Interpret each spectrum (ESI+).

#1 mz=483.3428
strong (>30%): 412.2842 [C26H38NO3+ (loss of H9NO3)] 337.2527 [C24H33O+ (loss of C2H14N2O5)] 209.1325 [C16H17+]
medium (5-30%): 319.2423 [C24H31+ (loss of C2H16N2O6)] 227.1422 [C16H19O+] 338.2570 413.2893 107.0853 [C8H11+] 430.2944 [C26H40NO4+ (loss of 2 H2O + NH3)] 158.0820 [C7H12NO3+] 295.2417 448.3071 [C26H42NO5+ (loss of H2O + NH3)] 199.1452 213.1629 [C16H21+]
ID: Tentatively glycocholic acid, CC(CCC(=O)NCC(=O)O)C1CCC2C3C(O)CC4CC(O)CCC4(C)C3CC(O)C12C (C26H43NO6, [M+NH4]+). Likely class: Steroids and steroid derivatives. (p = 0.53). Elutes at 301 s.
Structure candidates for C26H43NO6 [M+NH4]+, most likely first: glycocholic acid, CC(CCC(=O)NCC(=O)O)C1CCC2C3C(O)CC4CC(O)CCC4(C)C3CC(O)C12C (0.53); CC(CCC(=O)NCC(=O)O)C1CCC2C3(O)CCC4CC(O)CCC4(C)C3CC(O)C12C (0.11); CC(CCC(=O)NCC(=O)O)C1CCC2C3CC(O)C4CC(O)CCC4(C)C3CC(O)C12C (0.04); something else (0.32)

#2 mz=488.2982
strong (>30%): 488.2992 [C26H43NNaO6+ precursor]
medium (5-30%): 470.2879 [C26H41NNaO5+ (loss of H2O)] 444.2920 413.2753 319.2407 412.2806 [C24H39NNaO3+ (loss of C2H4O3)] 339.2545 [C20H35O4+ (loss of C6H8NNaO2)] 469.2469 215.1645 [C12H23O3+] 471.2888 107.0831 283.1891 149.0263 229.1557 [C14H22NaO+]
ID: Ion formula probably C26H43NNaO6+. (p = 0.83). Elutes at 306 s.

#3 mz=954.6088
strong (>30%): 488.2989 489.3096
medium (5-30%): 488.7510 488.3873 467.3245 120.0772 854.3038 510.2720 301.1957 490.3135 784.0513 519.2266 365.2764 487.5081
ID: Ion formula probably C52H86N2NaO12+. What was isolated is the M+1 isotope of that ion. (p = 0.86). Elutes at 306 s.

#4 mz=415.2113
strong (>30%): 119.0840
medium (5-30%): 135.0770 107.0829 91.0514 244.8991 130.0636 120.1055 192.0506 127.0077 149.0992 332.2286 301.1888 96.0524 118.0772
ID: Composition C24H31O6+; not identified further. Much of the strong signal is not assigned to this ion. Elutes at 367 s.

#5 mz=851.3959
strong (>30%): 437.1946
medium (5-30%): 438.1989 184.0738 416.2141 439.2053 828.4384 237.0797 374.1818 579.8891 170.0737 438.4286
weak (<5%): 401.2393 [C17H37O10+] 475.0319 577.5507
ID: Ion formula probably C48H60NaO12+. A better scan would help confirm this. (p = 0.77). Elutes at 369 s.

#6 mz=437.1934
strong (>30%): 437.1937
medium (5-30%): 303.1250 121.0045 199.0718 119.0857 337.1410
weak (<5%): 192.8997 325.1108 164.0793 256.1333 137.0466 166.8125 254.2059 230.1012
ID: Ion formula probably C24H30NaO6+. A better scan would help confirm this. Elutes at 369 s.

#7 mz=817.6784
strong (>30%): 184.0731
medium (5-30%): 185.0744 186.0746 337.2296 274.1111 437.1965 275.1521 [C12H24N2O3P+] 386.9439 633.6650 [C42H85N2O+ (loss of C4H9O6P)] 379.2598 459.2402 474.2532 184.1261 279.1928
ID: A weak lead: PC O-38:2, C46H90NO7P, [M+NH4]+. (p = 0.58). Elutes at 391 s.

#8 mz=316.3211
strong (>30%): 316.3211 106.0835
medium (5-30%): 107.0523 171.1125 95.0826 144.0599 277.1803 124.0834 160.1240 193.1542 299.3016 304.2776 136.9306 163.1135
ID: Ion formula probably C19H42NO2+. Much of the strong signal is not assigned to this ion. Elutes at 394 s.

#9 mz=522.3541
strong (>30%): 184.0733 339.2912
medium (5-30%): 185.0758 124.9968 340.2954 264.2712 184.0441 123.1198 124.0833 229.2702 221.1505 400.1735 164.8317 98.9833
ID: Ion formula probably C26H53NO7P+. Elutes at 399 s.

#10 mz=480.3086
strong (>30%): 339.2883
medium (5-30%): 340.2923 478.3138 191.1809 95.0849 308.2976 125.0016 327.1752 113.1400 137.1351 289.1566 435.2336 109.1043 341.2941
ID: Ion formula probably C23H47NO7P+. Elutes at 411 s.

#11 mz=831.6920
strong (>30%): 184.0726
medium (5-30%): 265.2484 560.5033 184.1013 264.2646 185.0742 186.0732 831.6939 [C47H96N2O7P+ precursor] 283.0119 630.6082 341.2933 [C23H37N2+] 136.0851 98.0578 561.5165
ID: Ion formula probably C47H96N2O7P+. A better scan would help confirm this. (p = 0.70). Elutes at 413 s.

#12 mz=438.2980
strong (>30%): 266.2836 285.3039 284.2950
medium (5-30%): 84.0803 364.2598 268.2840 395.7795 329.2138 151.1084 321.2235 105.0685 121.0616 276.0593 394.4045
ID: Ion formula probably C21H45NO6P+. A better scan would help confirm this. Elutes at 418 s.

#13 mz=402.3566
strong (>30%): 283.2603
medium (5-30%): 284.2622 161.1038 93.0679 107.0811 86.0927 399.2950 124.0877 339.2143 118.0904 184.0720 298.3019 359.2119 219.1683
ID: Ion formula probably C23H48NO4+. A better scan would help confirm this. Much of the strong signal is not assigned to this ion. Elutes at 427 s.

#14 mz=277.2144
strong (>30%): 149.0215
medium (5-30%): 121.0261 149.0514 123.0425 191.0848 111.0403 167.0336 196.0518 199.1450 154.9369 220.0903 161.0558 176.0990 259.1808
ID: Ion formula probably C18H29O2+. A better scan would help confirm this. Much of the strong signal is not assigned to this ion. Elutes at 431 s.

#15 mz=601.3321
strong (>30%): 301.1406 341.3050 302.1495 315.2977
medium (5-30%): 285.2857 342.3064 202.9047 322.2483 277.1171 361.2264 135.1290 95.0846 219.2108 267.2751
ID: Composition C27H54O12P+; not identified further. A better scan would help confirm this. Elutes at 431 s.

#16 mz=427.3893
strong (>30%): 324.3255 [C21H42NO+ (loss of C4H9NO2)] 309.2776 [C20H37O2+ (loss of C5H14N2O)]
medium (5-30%): 325.3297 310.2803 141.1212 223.1087 106.0693 125.0929 157.0972 [C7H13N2O2+] 141.0692 [C11H9+] 198.0778 266.2011 121.0595 121.0988
ID: Likely formula C25H50N2O3 ([M+H]+, ion C25H51N2O3+). A better scan would help confirm this. (p = 0.72). Elutes at 438 s.
Structure candidates for C25H50N2O3 [M+H]+, most likely first: carboxymethyl-dimethyl-[3-(octadecanoylamino)propyl]azanium, CCCCCCCCCCCCCCCCCC(=O)NCCC[N+](C)(C)CC(=O)[O-] (0.29); CC(C)CCCCCCCCCCCCCCC(=O)NCCC[N+](C)(C)CC(=O)[O-] (0.07); something else (0.64)

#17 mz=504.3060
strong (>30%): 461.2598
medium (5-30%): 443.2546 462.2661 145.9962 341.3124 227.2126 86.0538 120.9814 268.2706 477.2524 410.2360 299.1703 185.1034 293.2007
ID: Composition C23H48NNaO7P+; not identified further. A better scan would help confirm this. Elutes at 440 s.

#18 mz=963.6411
strong (>30%): 482.3249 483.3262 341.3048 [C21H41O3+]
medium (5-30%): 464.3150 342.3088 465.3181 421.2705 422.2798 [C24H41NO3P+]
weak (<5%): 216.0589 466.3225 483.4018 484.3342 634.6314 343.3128
ID: Ion formula probably C46H97N2O14P2+. A better scan would help confirm this. (p = 0.78). Elutes at 446 s.

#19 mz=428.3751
strong (>30%): 309.2781 [C20H37O2+ (loss of C5H13NO2)] 324.3283
medium (5-30%): 310.2826 325.3357 311.2928 [C20H39O2+ (loss of C5H11NO2)] 127.0504 81.0665 184.0792 79.0548 [C6H7+] 297.3309 168.0791 132.1030 144.0814 [C10H10N+] 93.0680
ID: Ion formula probably C25H50NO4+. (p = 0.60). Elutes at 456 s.

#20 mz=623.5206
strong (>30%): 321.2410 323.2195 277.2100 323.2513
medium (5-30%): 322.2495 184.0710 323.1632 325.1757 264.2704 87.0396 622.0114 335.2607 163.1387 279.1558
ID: Ion formula probably C36H72NaO6+. A better scan would help confirm this. Elutes at 462 s.

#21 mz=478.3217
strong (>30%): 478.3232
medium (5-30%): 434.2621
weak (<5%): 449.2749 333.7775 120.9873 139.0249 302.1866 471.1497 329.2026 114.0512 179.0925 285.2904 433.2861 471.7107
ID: Ion formula probably C33H40N3+. A better scan would help confirm this. Elutes at 466 s.

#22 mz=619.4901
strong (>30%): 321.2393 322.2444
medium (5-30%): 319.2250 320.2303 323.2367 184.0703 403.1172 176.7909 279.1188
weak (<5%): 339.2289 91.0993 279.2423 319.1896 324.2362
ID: Ion formula probably C38H67O6+. A better scan would help confirm this. Elutes at 466 s.

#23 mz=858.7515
strong (>30%): 560.5008 [C36H66NO3+] 321.2401 [C20H33O3+] 561.5073 [C33H69O6+]
medium (5-30%): 184.0714 562.5106 322.2450 676.6492 579.5318 [C37H71O4+] 854.6707 283.0145 366.1447 418.3856 603.5186
weak (<5%): 86.0964 [C5H12N+]
ID: Ion formula probably C54H100NO6+. (p = 0.60). Elutes at 474 s.

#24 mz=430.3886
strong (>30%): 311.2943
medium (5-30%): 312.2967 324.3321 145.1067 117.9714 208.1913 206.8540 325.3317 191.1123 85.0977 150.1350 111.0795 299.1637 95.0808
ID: Ion formula probably C25H52NO4+. Much of the strong signal is not assigned to this ion. Elutes at 476 s.

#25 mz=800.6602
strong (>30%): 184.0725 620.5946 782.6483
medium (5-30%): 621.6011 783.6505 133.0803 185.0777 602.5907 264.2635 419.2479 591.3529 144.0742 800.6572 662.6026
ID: Losses from the precursor: H2O to 782.6483, C6H12O6 to 620.5946. No formula scored well. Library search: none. Elutes at 477 s.

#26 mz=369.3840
strong (>30%): 324.3259 [C21H42NO+ (loss of C2H7N)]
medium (5-30%): 95.0821 149.0920 369.3807 [C23H49N2O+ precursor] 83.0563 134.1028 114.1255 149.1318 [C11H17+] 329.2104 241.1467 107.0976 290.2610 340.3137 97.0624
ID: Ion formula probably C23H49N2O+. (p = 0.87). Elutes at 478 s.
Structure candidates for C23H48N2O [M+H]+, most likely first: Stearamidopropyl dimethylamine, CCCCCCCCCCCCCCCCCC(=O)NCCCN(C)C (0.26); N-[3-(dimethylamino)propyl]-16-methylheptadecanamide, CC(C)CCCCCCCCCCCCCCC(=O)NCCCN(C)C (0.12); N-[1-(dimethylamino)propan-2-yl]octadecanamide, CCCCCCCCCCCCCCCCCC(=O)NC(C)CN(C)C (0.06); something else (0.56)

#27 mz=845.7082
strong (>30%): 184.0725
medium (5-30%): 560.5098 661.6229 204.0906 561.4974 [C33H70O4P+] 185.0757 845.7170 [C48H98N2O7P+ precursor] 264.2691 139.0577 157.1270 657.5661 843.6987 311.1465 142.9453
ID: A weak lead: PC O-40:2, C48H94NO7P, [M+NH4]+. (p = 0.58). Elutes at 483 s.

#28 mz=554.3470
strong (>30%): 184.0717 369.3355 [C23H45O3+ (loss of C3H8NO6P)] 370.3377 98.9848 [H4O4P+] 173.0200 [C3H10O6P+]
medium (5-30%): 449.3007 [C23H46O6P+ (loss of C3H7NO3)] 382.3323 [C23H44NO3+ (loss of C3H9O6P)] 552.3993 185.0725 57.9975 397.3868 517.4302 170.0765 104.1137
ID: Ion formula probably C26H53NO9P+. A better scan would help confirm this. (p = 0.75). Elutes at 488 s.

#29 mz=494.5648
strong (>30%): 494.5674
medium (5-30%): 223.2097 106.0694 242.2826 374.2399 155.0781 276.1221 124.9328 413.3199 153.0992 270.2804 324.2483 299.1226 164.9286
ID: Ion formula probably C34H72N+. Much of the strong signal is not assigned to this ion. Elutes at 489 s.

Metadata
Source given for the study: Pseudomonas aeruginosa group
Mass spectrometer: maXis
Sample metadata: setting: pH 8; health: cystic fibrosis; material: sputum culture in artificial CF medium
Study: WinCF pH Experiments
Tags: cystic fibrosis
